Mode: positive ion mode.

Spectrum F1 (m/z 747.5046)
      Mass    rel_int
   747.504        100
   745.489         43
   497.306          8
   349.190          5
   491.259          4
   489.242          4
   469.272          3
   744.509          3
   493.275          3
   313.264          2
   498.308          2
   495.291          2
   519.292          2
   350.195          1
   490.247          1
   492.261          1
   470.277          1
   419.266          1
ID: Best ion formula, uncertain: C41H72NaO10+. Observed at 522 s.

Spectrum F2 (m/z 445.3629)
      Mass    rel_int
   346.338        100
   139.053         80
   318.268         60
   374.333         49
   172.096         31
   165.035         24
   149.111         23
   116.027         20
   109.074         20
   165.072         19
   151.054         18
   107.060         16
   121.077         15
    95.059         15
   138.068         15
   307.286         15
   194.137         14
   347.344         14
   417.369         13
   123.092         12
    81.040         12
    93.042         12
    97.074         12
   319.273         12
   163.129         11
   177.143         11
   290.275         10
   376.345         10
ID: Losses from the precursor: CO to 417.369. No formula scored well. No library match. Observed at 529 s.

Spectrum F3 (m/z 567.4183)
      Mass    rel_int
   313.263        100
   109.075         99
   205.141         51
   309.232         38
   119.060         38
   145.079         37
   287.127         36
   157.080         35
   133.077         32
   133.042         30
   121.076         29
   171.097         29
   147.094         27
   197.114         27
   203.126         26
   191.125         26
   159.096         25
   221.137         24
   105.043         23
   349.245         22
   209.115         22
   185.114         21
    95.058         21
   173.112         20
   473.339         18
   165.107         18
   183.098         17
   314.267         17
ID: No formula scored well. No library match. Observed at 548 s.

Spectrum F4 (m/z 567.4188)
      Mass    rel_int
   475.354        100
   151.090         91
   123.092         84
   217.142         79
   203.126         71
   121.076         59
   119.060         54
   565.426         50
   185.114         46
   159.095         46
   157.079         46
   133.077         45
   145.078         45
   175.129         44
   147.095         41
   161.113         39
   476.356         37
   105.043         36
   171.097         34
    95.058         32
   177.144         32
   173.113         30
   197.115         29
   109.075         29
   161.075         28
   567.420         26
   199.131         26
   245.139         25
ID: Low-mass fragments fit 123.092 C7H11N2+. No formula scored well. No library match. Observed at 573 s.

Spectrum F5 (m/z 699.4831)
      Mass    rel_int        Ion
   699.483        100 C40H68NaO8+ (precursor)
   613.443         29
   614.447         12
   529.249          6
   697.550          5
   697.512          4
   527.402          3 C32H56NaO4+
   528.246          3
   483.264          2
   355.060          2
   696.533          2
   530.246          1
   229.107          1
   159.095          1
   223.053          1
   359.240          1
   527.241          1
   135.094          1
   482.258          1
   658.515          1
   119.059          1
   449.310          1
   615.447          1
   696.464          1
   639.509          1
   528.426          1
   465.309          1
   225.021          1
ID: Best ion formula, uncertain: C40H68NaO8+. Confidence 0.53. Observed at 575 s.

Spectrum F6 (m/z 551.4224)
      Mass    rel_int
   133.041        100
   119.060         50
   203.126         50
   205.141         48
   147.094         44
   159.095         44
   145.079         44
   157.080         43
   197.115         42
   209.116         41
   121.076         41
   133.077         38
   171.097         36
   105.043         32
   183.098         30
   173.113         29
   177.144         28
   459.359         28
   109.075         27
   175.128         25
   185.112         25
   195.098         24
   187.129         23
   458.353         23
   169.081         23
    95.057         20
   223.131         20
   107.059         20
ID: No formula scored well. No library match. Observed at 585 s.

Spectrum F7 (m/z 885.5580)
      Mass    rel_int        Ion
   885.558        100 C55H73N4O6+ (precursor)
   607.255         35 C35H35N4O6+
   608.259         14
   591.259          9 C35H35N4O5+
   609.269          9 C35H37N4O6+
   547.231          7 C33H31N4O4+
   606.249          5
   593.273          4 C35H37N4O5+
   592.264          4
   548.236          4
   610.273          3
   549.246          2 C33H33N4O4+
   589.247          1 C35H33N4O5+
   594.279          1 C37H40NO6+
   531.236          1 C33H31N4O3+
   613.475          1
   869.563          1
   867.545          1
   883.540          1
   533.251          1
   550.253          1
   870.562          1
   651.318          1
ID: C55H73N4O6+; most likely C55H72N4O6 as [M+H]+. No structure assigned. Class: Tetrapyrroles and derivatives. Confidence 0.85. Observed at 593 s.
Chance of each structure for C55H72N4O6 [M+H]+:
- C=CC1=C(C)C2=NC1=CC1=NC(=C(CC)C1=CO)C=c1[nH]c3c(c1C)C(=O)C(C(=O)OC)C=3C1=NC(=C2)C(C)C1CCC(=O)OCC=C(C)CCCC(C)CCCC(C)CCCC(C)C: 30%
- C=CC1=C(C)C2=NC1=CC1=NC(=CC3=NC4=C(C5=NC(=C2)C(C)C5CCC(=O)OCC=C(C)CCCC(C)CCCC(C)CCCC(C)C)C(O)(C(=O)OC)C(=O)C4=C3C)C(CC)=C1C: 7%
- C=CC1=C2C=C3N=C(C=c4[nH]c5c(c4C)C(=O)C(C(=O)OC)C=5C4=NC(=CC(=N2)C1=CO)C(C)C4CCC(=O)OCC=C(C)CCCC(C)CCCC(C)CCCC(C)C)C(CC)=C3C: 4%
- something else: 59%

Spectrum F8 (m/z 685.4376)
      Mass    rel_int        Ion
   685.437        100 C42H63NaO4P+ (precursor)
   683.526          1
   327.203          1 C16H33NaO3P+
   225.028          1 C8H11NaO4P+
ID: Ion formula C42H63NaO4P+; adduct and structure open. Class: Organic phosphoric acids and derivatives. Another ion of the same compound would help confirm this. Confidence 0.93. Observed at 606 s.

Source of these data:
Source: Cyanobacteria
Instrument: maXis
This injection: method: C18 reversed phase, ESI, maXis Q-TOF
Project: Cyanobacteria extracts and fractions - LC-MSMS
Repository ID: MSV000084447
